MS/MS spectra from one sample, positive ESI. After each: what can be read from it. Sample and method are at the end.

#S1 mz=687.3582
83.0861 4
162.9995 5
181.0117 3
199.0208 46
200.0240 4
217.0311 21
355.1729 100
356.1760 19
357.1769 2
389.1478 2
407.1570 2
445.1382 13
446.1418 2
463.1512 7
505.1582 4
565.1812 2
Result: Tentative composition C32H56NaO14+. Estimated probability 0.86. Eluted at 271 s.
Peak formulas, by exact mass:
- 217.0311 = C6H10NaO7+
- 199.0208 = C6H8NaO6+
- 162.9995 = C6H4NaO4+
- 83.0861 = C6H11+

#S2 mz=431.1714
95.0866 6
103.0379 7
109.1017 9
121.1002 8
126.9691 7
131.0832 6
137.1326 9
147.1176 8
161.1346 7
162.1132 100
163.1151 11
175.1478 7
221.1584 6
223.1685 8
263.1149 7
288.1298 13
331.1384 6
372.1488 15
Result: Low-mass fragments fit 147.1176 C11H15+, 137.1326 C10H17+, 109.1017 C8H13+, 103.0379 C4H7O3+. Eluted at 274 s.

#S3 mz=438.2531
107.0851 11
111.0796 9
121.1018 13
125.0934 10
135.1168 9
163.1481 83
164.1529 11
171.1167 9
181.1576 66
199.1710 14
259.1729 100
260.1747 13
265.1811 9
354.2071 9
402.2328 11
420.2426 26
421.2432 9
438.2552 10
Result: Precursor loses H2O to 420.2426, 2 H2O to 402.2328. Low-mass fragments fit 171.1167 C13H15+, 163.1481 C12H19+, 135.1168 C10H15+, 121.1018 C9H13+, 107.0851 C8H11+. Formula candidates: C26H33FN3O2+ 0.15; C20H40NO7S+ 0.09. Eluted at 292 s.

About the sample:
Organism or sample type: Homo sapiens
Mass spectrometer: impact
Clinical group: type 1 diabetes
Method: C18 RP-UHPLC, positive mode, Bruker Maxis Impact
Material: Urine
Dataset: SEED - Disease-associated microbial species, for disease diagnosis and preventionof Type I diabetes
